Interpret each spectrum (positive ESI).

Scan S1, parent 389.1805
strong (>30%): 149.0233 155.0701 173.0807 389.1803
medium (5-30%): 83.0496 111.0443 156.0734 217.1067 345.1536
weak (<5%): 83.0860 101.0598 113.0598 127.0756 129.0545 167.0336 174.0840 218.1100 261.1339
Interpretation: Tentatively 1,4,7,14,17-pentaoxacyclotricosane-8,13,18,23-tetrone, O=C1CCCCC(=O)OCCOC(=O)CCCCC(=O)OCCOCCO1 (C18H28O9, [M+H]+). (p = 0.65). Eluted at 96 s.
Peaks: 83.0496 C5H7O+; 111.0443 C6H7O2+; 127.0756 C7H11O2+; 129.0545 C6H9O3+; 149.0233 C8H5O3+; 167.0336 C8H7O4+; 217.1067 C10H17O5+; 261.1339 C12H21O6+; 345.1536 C16H25O8+ loss of C2H4O; 389.1803 C18H29O9+ precursor
Chance of each structure for C18H28O9 [M+H]+: 1,4,7,14,17-pentaoxacyclotricosane-8,13,18,23-tetrone, O=C1CCCCC(=O)OCCOC(=O)CCCCC(=O)OCCOCCO1, p=65%; none of these, p=35%

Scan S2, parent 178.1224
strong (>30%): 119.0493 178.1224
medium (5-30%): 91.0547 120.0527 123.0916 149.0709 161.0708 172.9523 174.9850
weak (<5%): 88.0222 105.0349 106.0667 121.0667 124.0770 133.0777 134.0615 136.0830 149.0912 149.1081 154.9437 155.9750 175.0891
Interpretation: Ion formula C11H16NO+; adduct and structure open. Eluted at 97 s.

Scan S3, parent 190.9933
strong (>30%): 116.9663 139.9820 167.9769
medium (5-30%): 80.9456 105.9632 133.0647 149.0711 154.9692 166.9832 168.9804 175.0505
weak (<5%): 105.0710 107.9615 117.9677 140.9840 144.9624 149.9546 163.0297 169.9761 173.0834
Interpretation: Likely inorganic or metal-containing ion. (p = 0.80). Eluted at 95 s.

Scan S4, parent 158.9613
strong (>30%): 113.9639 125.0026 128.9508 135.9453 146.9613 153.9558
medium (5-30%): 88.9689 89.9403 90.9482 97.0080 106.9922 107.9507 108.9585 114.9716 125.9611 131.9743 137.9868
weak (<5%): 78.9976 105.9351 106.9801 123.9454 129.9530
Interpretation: Likely inorganic or metal-containing ion. (p = 0.80). Eluted at 96 s.

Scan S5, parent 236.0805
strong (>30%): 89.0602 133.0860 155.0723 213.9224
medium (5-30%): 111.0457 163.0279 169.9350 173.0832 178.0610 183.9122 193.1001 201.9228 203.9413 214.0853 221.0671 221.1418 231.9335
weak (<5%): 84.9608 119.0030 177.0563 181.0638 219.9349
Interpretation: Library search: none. No confident formula. Small ions: 111.0457 C6H7O2+, 89.0602 C4H9O2+. Often a marker: 89.0602 (polyethylene glycol unit); isomers are possible. Eluted at 95 s.

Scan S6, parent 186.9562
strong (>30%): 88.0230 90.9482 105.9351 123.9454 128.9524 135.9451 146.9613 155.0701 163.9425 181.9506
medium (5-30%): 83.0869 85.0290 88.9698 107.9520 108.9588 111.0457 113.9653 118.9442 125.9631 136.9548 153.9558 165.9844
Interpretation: Likely inorganic or metal-containing ion. (p = 0.80). Eluted at 97 s.

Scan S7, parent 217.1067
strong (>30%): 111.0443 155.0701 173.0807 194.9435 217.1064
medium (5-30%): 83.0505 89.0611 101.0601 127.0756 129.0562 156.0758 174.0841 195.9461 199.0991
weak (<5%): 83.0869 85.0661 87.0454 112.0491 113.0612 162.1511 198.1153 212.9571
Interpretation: Tentative composition C10H17O5+. (p = 0.86). Eluted at 88 s.
Peaks: 83.0505 C5H7O+; 85.0661 C5H9O+; 89.0611 C4H9O2+; 101.0601 C5H9O2+; 111.0443 C6H7O2+; 127.0756 C7H11O2+ loss of C3H6O3; 129.0562 C6H9O3+ loss of C4H8O2; 217.1064 C10H17O5+ precursor

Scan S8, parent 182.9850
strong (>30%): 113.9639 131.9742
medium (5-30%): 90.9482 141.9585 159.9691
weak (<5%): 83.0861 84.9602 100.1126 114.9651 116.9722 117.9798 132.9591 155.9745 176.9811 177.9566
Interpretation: Likely inorganic or metal-containing ion. (p = 0.80). Eluted at 87 s.

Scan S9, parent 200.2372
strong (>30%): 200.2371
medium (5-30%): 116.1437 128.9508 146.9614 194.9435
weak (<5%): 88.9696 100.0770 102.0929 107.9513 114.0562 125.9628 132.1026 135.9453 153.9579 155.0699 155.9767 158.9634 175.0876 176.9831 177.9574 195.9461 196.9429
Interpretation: Tentative composition C13H30N+. This scan alone may not settle the call. Eluted at 89 s.

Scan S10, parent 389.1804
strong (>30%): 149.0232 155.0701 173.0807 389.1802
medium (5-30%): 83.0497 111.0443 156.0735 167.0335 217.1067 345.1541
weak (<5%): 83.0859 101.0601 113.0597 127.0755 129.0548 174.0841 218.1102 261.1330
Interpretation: Tentatively 1,4,7,14,17-pentaoxacyclotricosane-8,13,18,23-tetrone, O=C1CCCCC(=O)OCCOC(=O)CCCCC(=O)OCCOCCO1 (C18H28O9, [M+H]+). (p = 0.65). Eluted at 90 s.
Peaks: 83.0497 C5H7O+; 111.0443 C6H7O2+; 127.0755 C7H11O2+; 129.0548 C6H9O3+; 149.0232 C8H5O3+; 167.0335 C8H7O4+; 217.1067 C10H17O5+; 345.1541 C16H25O8+ loss of C2H4O; 389.1802 C18H29O9+ precursor
Chance of each structure for C18H28O9 [M+H]+: 1,4,7,14,17-pentaoxacyclotricosane-8,13,18,23-tetrone, O=C1CCCCC(=O)OCCOC(=O)CCCCC(=O)OCCOCCO1, p=65%; none of these, p=35%

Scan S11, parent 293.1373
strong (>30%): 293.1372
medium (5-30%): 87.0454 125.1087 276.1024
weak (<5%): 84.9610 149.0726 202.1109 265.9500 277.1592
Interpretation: Tentative composition C15H18N4NaO+. This ion alone may not settle the call. Eluted at 94 s.

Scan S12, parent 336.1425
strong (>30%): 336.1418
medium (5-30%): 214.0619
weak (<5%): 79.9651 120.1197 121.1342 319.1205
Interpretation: Tentative composition C16H19N5NaO2+. This scan alone may not settle the call. (p = 0.73). Eluted at 90 s.
Peaks: 319.1205 C16H16N4NaO2+ loss of NH3; 336.1418 C16H19N5NaO2+ precursor

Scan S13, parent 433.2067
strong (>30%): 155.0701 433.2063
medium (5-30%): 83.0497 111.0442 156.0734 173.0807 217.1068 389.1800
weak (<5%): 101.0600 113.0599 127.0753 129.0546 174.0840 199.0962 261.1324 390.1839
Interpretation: Tentatively 1,4,7,14,17,20-hexaoxacyclohexacosane-8,13,21,26-tetrone, O=C1CCCCC(=O)OCCOCCOC(=O)CCCCC(=O)OCCOCCO1 (C20H32O10, [M+H]+). Likely class: Carboxylic acids and derivatives. (p = 0.67). Eluted at 92 s.
Peaks: 83.0497 C5H7O+; 111.0442 C6H7O2+; 127.0753 C7H11O2+; 129.0546 C6H9O3+; 217.1068 C10H17O5+; 389.1800 C18H29O9+ loss of C2H4O; 433.2063 C20H33O10+ precursor
Chance of each structure for C20H32O10 [M+H]+: 1,4,7,14,17,20-hexaoxacyclohexacosane-8,13,21,26-tetrone, O=C1CCCCC(=O)OCCOCCOC(=O)CCCCC(=O)OCCOCCO1, p=67%; none of these, p=33%

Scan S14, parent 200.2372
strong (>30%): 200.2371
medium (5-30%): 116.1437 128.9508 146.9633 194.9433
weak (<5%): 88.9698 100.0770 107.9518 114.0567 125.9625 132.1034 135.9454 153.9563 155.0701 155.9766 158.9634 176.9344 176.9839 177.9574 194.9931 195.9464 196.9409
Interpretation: Likely inorganic or metal-containing ion. (p = 0.80). Eluted at 95 s.

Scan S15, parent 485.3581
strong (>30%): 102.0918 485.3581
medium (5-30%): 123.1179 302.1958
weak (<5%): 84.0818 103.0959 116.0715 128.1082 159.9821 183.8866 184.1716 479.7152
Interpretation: [M+H]+ of C26H48N2O6, probably CC1(C)CC(OC(=O)CCC(=O)OC2CC(C)(C)N(CCO)C(C)(C)C2)CC(C)(C)N1CCO. Likely class: Piperidines. (p = 0.72). Eluted at 88 s.
Peaks: 102.0918 C5H12NO+; 123.1179 C9H15+; 302.1958 C15H28NO5+ from *OC(=O)CCC(=O)OC1CC(C)(C)N(CCO)C(C)(C)C1; 485.3581 C26H49N2O6+ precursor
Chance of each structure for C26H48N2O6 [M+H]+: CC1(C)CC(OC(=O)CCC(=O)OC2CC(C)(C)N(CCO)C(C)(C)C2)CC(C)(C)N1CCO, p=72%; CCON1C(C)(C)CC(OC(=O)CCC(=O)OC2CC(C)(C)N(OCC)C(C)(C)C2)CC1(C)C, p=4%; none of these, p=24%

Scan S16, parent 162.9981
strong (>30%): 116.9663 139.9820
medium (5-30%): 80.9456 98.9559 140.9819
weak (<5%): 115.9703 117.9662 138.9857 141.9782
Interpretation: Likely inorganic or metal-containing ion. (p = 0.80). Eluted at 89 s.

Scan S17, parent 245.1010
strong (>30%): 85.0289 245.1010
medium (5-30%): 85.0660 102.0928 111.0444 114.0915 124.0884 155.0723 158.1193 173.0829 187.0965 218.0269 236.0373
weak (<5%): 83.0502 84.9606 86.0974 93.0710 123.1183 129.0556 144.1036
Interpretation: Tentative composition C10H14N4NaO2+. This scan alone may not settle the call. (p = 0.80). Eluted at 92 s.
Peaks: 85.0289 C4H5O2+; 85.0660 C5H9O+; 102.0928 C5H12NO+; 111.0444 C6H7O2+; 114.0915 C6H12NO+; 245.1010 C10H14N4NaO2+ precursor

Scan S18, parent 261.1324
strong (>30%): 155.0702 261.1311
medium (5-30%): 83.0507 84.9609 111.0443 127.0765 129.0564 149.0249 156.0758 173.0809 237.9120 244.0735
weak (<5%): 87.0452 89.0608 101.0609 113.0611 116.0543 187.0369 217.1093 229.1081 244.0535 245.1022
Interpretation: Likely magnesium adduct ion: MgC12H19N3O2+. (p = 0.65). Eluted at 97 s.

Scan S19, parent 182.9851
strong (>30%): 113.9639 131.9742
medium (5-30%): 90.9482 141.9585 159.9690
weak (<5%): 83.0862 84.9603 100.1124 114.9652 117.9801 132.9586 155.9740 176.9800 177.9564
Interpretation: Likely inorganic or metal-containing ion. (p = 0.80). Eluted at 93 s.

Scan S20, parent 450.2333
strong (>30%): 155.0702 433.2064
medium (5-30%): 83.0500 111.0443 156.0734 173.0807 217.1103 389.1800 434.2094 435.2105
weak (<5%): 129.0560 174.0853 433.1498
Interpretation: [M+NH4]+ of C20H32O10, probably 1,4,7,14,17,20-hexaoxacyclohexacosane-8,13,21,26-tetrone, O=C1CCCCC(=O)OCCOCCOC(=O)CCCCC(=O)OCCOCCO1. Likely class: Carboxylic acids and derivatives. (p = 0.74). Eluted at 97 s.
Peaks: 83.0500 C5H7O+; 111.0443 C6H7O2+; 389.1800 C18H29O9+ loss of C2H7NO; 433.2064 C20H33O10+ loss of NH3
Chance of each structure for C20H32O10 [M+NH4]+: 1,4,7,14,17,20-hexaoxacyclohexacosane-8,13,21,26-tetrone, O=C1CCCCC(=O)OCCOCCOC(=O)CCCCC(=O)OCCOCCO1, p=74%; none of these, p=26%

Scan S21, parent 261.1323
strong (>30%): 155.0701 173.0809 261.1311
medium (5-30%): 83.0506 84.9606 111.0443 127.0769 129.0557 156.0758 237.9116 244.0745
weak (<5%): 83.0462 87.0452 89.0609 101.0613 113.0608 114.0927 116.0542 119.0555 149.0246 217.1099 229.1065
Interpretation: Likely magnesium adduct ion: MgC12H19N3O2+. (p = 0.65). Eluted at 91 s.

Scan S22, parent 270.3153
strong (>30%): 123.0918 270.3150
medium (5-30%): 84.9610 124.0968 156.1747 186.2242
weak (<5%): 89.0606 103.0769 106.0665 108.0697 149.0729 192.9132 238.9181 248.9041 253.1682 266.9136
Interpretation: Tentative composition C18H40N+. This scan alone may not settle the call. Some main peaks are unassigned, so the spectrum may be mixed. Eluted at 91 s.

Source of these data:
Species: Homo sapiens
Acquired on: Q Exactive
Study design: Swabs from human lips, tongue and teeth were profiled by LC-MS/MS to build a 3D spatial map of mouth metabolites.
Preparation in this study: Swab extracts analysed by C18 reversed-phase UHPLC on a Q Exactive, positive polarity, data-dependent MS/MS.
Method: C18 RP-UHPLC, Q Exactive, positive mode
Material: mouth swab
Project: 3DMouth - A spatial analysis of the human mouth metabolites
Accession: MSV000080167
